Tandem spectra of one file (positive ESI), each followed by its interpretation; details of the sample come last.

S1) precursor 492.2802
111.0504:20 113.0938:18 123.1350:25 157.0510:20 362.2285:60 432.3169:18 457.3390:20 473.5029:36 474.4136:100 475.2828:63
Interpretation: Ion formula C23H42NO10+; adduct and structure open. A better scan would help confirm this. Some main peaks are unassigned, so the spectrum may be mixed. It comes off at 5.3 min.

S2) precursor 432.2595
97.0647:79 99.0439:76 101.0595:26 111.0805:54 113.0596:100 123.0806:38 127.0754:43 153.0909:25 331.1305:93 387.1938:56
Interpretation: Low-mass fragments fit 127.0754 C7H11O2+, 123.0806 C8H11O+, 113.0596 C6H9O2+, 111.0805 C7H11O+, 101.0595 C5H9O2+, 99.0439 C5H7O2+, 97.0647 C6H9O+. It comes off at 4.8 min.

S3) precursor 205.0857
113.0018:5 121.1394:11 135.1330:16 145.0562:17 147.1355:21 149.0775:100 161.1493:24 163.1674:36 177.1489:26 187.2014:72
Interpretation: Ion formula probably C12H13O3+. A better scan would help confirm this. Some main peaks are unassigned, so the spectrum may be mixed. It comes off at 5.1 min.

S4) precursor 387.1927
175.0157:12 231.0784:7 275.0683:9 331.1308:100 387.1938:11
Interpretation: Ranked ion formulas (unconfirmed): C19H32O6P+, score 0.46. Neutral losses: C4H8 to 331.1308. It comes off at 4.7 min.

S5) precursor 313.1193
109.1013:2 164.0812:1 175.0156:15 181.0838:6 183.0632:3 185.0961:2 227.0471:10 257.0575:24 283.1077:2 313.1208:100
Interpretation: Neutral losses: C4H8 to 257.0575. Low-mass fragments fit 109.1013 C8H13+. It comes off at 5.0 min.

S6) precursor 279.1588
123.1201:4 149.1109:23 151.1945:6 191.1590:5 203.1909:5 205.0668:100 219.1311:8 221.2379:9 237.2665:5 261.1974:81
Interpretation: Ion formula C16H23O4+; adduct and structure open. A better scan would help confirm this. Some main peaks are unassigned, so the spectrum may be mixed. It comes off at 4.8 min.

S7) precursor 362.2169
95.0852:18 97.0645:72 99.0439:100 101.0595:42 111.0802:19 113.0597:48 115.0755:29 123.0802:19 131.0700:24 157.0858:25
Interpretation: Likely formula C17H28O7 ([M+NH4]+, ion C17H32NO7+). (p = 0.78). It comes off at 5.3 min.
Peaks:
- m/z 157.0858 C8H13O3+
- m/z 131.0700 C6H11O3+
- m/z 123.0802 C8H11O+
- m/z 115.0755 C6H11O2+
- m/z 113.0597 C6H9O2+
- m/z 111.0802 C7H11O+
- m/z 101.0595 C5H9O2+
- m/z 99.0439 C5H7O2+
- m/z 97.0645 C6H9O+
- m/z 95.0852 C7H11+

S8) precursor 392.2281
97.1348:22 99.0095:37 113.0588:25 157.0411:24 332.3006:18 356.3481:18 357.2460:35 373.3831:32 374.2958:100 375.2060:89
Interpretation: Ion formula probably C18H34NO8+. A better scan would help confirm this. Some main peaks are unassigned, so the spectrum may be mixed. It comes off at 4.8 min.

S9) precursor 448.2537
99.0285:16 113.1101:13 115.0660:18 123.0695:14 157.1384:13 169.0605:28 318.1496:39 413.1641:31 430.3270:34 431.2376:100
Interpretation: Low-mass fragments fit 169.0605 C7H9N2O3+. It comes off at 4.6 min.

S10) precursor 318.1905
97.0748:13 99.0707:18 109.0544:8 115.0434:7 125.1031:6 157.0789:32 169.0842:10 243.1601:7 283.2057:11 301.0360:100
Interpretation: Ion formula C15H28NO6+; adduct and structure open. A better scan would help confirm this. Some main peaks are unassigned, so the spectrum may be mixed. It comes off at 4.6 min.

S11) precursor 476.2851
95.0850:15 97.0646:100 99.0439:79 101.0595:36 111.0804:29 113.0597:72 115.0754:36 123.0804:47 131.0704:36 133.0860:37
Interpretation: Ion formula probably C23H42NO9+. (p = 0.75). It comes off at 4.9 min.
Peaks:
- m/z 133.0860 C6H13O3+
- m/z 131.0704 C6H11O3+
- m/z 123.0804 C8H11O+
- m/z 115.0754 C6H11O2+
- m/z 113.0597 C6H9O2+
- m/z 111.0804 C7H11O+
- m/z 101.0595 C5H9O2+
- m/z 99.0439 C5H7O2+
- m/z 97.0646 C6H9O+
- m/z 95.0850 C7H11+

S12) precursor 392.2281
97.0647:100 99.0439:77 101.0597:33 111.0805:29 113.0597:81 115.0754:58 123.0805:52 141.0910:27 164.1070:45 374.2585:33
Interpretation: Ion formula probably C18H34NO8+. A better scan would help confirm this. (p = 0.76). It comes off at 4.8 min.
Peaks:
- m/z 164.1070 C10H14NO+
- m/z 141.0910 C8H13O2+
- m/z 123.0805 C8H11O+
- m/z 115.0754 C6H11O2+
- m/z 113.0597 C6H9O2+
- m/z 111.0805 C7H11O+
- m/z 101.0597 C5H9O2+
- m/z 99.0439 C5H7O2+
- m/z 97.0647 C6H9O+

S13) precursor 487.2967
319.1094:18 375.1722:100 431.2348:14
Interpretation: [M+H]+ of C29H43O4P; best candidate, uncertain: CC(C)(C)c1cc2c(c(C(C)(C)C)c1)OP(=O)(O)Oc1c(cc(C(C)(C)C)cc1C(C)(C)C)C2. (p = 0.54). It comes off at 5.2 min.
Candidates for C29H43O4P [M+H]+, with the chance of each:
- CC(C)(C)c1cc2c(c(C(C)(C)C)c1)OP(=O)(O)Oc1c(cc(C(C)(C)C)cc1C(C)(C)C)C2: 0.54
- CC(C)(C)c1ccc2c(C(C)(C)C)c1Cc1c(C(C)(C)C)ccc(c1C(C)(C)C)OP(=O)(O)O2: 0.04
- COP1(=O)Oc2c(cc(C(C)(C)C)cc2C(C)(C)C)-c2cc(C(C)(C)C)cc(C(C)(C)C)c2O1: 0.04
- CC(C)(C)c1cc2c(c(C(C)(C)C)c1)Cc1c(cc(C(C)(C)C)cc1C(C)(C)C)OP(=O)(O)O2: 0.04
- not listed: 0.34
Peaks:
- m/z 431.2348 C25H36O4P+ (C4H8 lost)
- m/z 375.1722 C21H28O4P+ (C8H16 lost)
- m/z 319.1094 C17H20O4P+ (C12H24 lost)

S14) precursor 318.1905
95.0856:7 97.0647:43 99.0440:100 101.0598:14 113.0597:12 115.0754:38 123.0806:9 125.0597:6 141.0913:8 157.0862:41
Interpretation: Likely formula C15H24O6 ([M+NH4]+, ion C15H28NO6+). (p = 0.87). It comes off at 5.2 min.
Candidates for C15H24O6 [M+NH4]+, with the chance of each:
- CC=COC1C(C2COC(C)(C)O2)OC2OC(C)(C)OC21: 0.11
- not listed: 0.89
Peaks:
- m/z 157.0862 C8H13O3+ (C7H15NO3 lost)
- m/z 141.0913 C8H13O2+ (C7H15NO4 lost)
- m/z 125.0597 C7H9O2+ (C8H19NO4 lost)
- m/z 123.0806 C8H11O+ (C7H17NO5 lost)
- m/z 115.0754 C6H11O2+
- m/z 113.0597 C6H9O2+
- m/z 101.0598 C5H9O2+
- m/z 99.0440 C5H7O2+
- m/z 97.0647 C6H9O+
- m/z 95.0856 C7H11+

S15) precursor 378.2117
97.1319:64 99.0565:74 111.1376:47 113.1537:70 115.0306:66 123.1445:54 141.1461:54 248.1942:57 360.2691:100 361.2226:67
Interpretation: Unknown. It comes off at 5.1 min.

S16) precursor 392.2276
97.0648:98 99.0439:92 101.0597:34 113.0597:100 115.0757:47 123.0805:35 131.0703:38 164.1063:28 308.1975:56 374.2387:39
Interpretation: Ranked ion formulas (unconfirmed): C18H34NO8+, score 0.47. Low-mass fragments fit 131.0703 C6H11O3+, 123.0805 C8H11O+, 115.0757 C6H11O2+, 113.0597 C6H9O2+, 101.0597 C5H9O2+, 99.0439 C5H7O2+, 97.0648 C6H9O+. It comes off at 4.6 min.

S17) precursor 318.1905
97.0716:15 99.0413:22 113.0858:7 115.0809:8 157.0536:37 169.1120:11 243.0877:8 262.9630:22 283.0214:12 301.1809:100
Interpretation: Ion formula C15H28NO6+; adduct and structure open. A better scan would help confirm this. Some main peaks are unassigned, so the spectrum may be mixed. It comes off at 5.2 min.

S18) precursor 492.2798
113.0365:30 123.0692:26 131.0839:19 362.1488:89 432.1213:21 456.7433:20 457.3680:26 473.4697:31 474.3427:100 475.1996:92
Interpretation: Ion formula C23H42NO10+; adduct and structure open. A better scan would help confirm this. Some main peaks are unassigned, so the spectrum may be mixed. It comes off at 5.1 min.

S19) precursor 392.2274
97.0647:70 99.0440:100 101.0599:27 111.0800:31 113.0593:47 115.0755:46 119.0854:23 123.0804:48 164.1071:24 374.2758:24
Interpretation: Ion formula probably C18H34NO8+. (p = 0.64). It comes off at 5.1 min.
Peaks:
- m/z 164.1071 C10H14NO+
- m/z 123.0804 C8H11O+
- m/z 119.0854 C9H11+
- m/z 115.0755 C6H11O2+
- m/z 113.0593 C6H9O2+
- m/z 111.0800 C7H11O+
- m/z 101.0599 C5H9O2+
- m/z 99.0440 C5H7O2+
- m/z 97.0647 C6H9O+

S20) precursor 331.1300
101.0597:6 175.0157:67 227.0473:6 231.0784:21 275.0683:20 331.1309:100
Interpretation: Ion formula probably C15H24O6P+. (p = 0.50). It comes off at 4.7 min.
Candidates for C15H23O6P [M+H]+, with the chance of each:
- CCCCOP(=O)(OCC1(CO)COC1)Oc1ccccc1 (in silico): 0.15
- not listed: 0.85
Peaks:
- m/z 331.1309 C15H24O6P+ precursor
- m/z 275.0683 C11H16O6P+ (C4H8 lost)
- m/z 231.0784 C10H16O4P+ (C5H8O2 lost)
- m/z 227.0473 C10H12O4P+ (C5H12O2 lost)
- m/z 175.0157 C6H8O4P+ (C9H16O2 lost)
- m/z 101.0597 C5H9O2+

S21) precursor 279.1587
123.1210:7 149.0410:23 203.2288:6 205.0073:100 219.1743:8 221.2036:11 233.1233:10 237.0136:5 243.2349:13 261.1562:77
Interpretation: Ion formula probably C16H23O4+. A better scan would help confirm this. Some main peaks are unassigned, so the spectrum may be mixed. It comes off at 4.6 min.

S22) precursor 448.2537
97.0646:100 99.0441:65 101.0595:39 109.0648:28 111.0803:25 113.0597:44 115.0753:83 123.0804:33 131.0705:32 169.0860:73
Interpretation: Ion formula probably C21H38NO9+. (p = 0.59). It comes off at 4.6 min.
Peaks:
- m/z 169.0860 C9H13O3+
- m/z 131.0705 C6H11O3+
- m/z 123.0804 C8H11O+
- m/z 115.0753 C6H11O2+
- m/z 113.0597 C6H9O2+
- m/z 111.0803 C7H11O+
- m/z 109.0648 C7H9O+
- m/z 101.0595 C5H9O2+
- m/z 99.0441 C5H7O2+
- m/z 97.0646 C6H9O+

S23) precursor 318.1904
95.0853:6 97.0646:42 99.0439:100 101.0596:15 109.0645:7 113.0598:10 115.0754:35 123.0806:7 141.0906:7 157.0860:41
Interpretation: Likely formula C15H24O6 ([M+NH4]+, ion C15H28NO6+). (p = 0.88). It comes off at 5.0 min.
Candidates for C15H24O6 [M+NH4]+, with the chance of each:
- CC=COC1C(C2COC(C)(C)O2)OC2OC(C)(C)OC21: 0.11
- not listed: 0.89
Peaks:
- m/z 157.0860 C8H13O3+ (C7H15NO3 lost)
- m/z 141.0906 C8H13O2+ (C7H15NO4 lost)
- m/z 123.0806 C8H11O+ (C7H17NO5 lost)
- m/z 115.0754 C6H11O2+
- m/z 113.0598 C6H9O2+
- m/z 109.0645 C7H9O+
- m/z 101.0596 C5H9O2+
- m/z 99.0439 C5H7O2+
- m/z 97.0646 C6H9O+
- m/z 95.0853 C7H11+

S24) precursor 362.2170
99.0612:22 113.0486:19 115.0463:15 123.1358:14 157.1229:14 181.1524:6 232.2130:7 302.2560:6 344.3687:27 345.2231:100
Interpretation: Ion formula C17H32NO7+; adduct and structure open. A better scan would help confirm this. Some main peaks are unassigned, so the spectrum may be mixed. It comes off at 4.8 min.

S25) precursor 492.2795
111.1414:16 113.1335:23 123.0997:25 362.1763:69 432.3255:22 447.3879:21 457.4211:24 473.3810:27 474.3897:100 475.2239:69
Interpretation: Ion formula C23H42NO10+; adduct and structure open. A better scan would help confirm this. Some main peaks are unassigned, so the spectrum may be mixed. It comes off at 4.9 min.

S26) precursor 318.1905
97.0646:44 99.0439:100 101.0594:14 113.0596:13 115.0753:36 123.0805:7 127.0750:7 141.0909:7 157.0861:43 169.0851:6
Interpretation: Likely formula C15H24O6 ([M+NH4]+, ion C15H28NO6+). (p = 0.88). It comes off at 4.6 min.
Candidates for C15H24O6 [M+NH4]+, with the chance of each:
- CC=COC1C(C2COC(C)(C)O2)OC2OC(C)(C)OC21: 0.11
- not listed: 0.89
Peaks:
- m/z 169.0851 C9H13O3+ (C6H15NO3 lost)
- m/z 157.0861 C8H13O3+ (C7H15NO3 lost)
- m/z 141.0909 C8H13O2+ (C7H15NO4 lost)
- m/z 127.0750 C7H11O2+ (C8H17NO4 lost)
- m/z 123.0805 C8H11O+ (C7H17NO5 lost)
- m/z 115.0753 C6H11O2+
- m/z 113.0596 C6H9O2+
- m/z 101.0594 C5H9O2+
- m/z 99.0439 C5H7O2+
- m/z 97.0646 C6H9O+

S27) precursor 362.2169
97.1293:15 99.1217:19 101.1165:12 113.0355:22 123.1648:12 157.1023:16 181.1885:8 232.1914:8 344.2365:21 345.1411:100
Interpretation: Ion formula C17H32NO7+; adduct and structure open. A better scan would help confirm this. Some main peaks are unassigned, so the spectrum may be mixed. It comes off at 5.2 min.

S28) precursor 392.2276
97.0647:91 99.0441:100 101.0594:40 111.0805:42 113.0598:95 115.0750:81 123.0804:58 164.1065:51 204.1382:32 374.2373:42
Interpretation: Ranked ion formulas (unconfirmed): C18H34NO8+, score 0.71. Assuming C18H34NO8+: assigned ions: 204.1382 C13H18NO+, 164.1065 C10H14NO+, 123.0804 C8H11O+, 115.0750 C6H11O2+, 113.0598 C6H9O2+, 111.0805 C7H11O+, 101.0594 C5H9O2+, 99.0441 C5H7O2+, 97.0647 C6H9O+. It comes off at 5.3 min.

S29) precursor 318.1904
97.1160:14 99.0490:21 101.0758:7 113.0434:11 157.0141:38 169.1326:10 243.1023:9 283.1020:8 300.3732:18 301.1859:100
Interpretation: Ion formula C15H28NO6+; adduct and structure open. A better scan would help confirm this. It comes off at 5.0 min.

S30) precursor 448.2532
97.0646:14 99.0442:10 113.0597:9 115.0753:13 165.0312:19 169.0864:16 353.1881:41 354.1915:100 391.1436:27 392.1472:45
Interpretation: Low-mass fragments fit 169.0864 C9H13O3+, 115.0753 C6H11O2+, 113.0597 C6H9O2+, 99.0442 C5H7O2+, 97.0646 C6H9O+. It comes off at 4.9 min.

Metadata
Sample origin: Homo sapiens
MS platform: LTQ Orbitrap Velos
Preparation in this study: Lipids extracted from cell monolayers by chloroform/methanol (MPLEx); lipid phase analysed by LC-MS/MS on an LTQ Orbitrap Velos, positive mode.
Material: hepatocarcinoma cell line cells
Treatment: mock infection (no virus)
Time: 72 h
Extract: chloroform/methanol lipid phase (MPLEx)
Method: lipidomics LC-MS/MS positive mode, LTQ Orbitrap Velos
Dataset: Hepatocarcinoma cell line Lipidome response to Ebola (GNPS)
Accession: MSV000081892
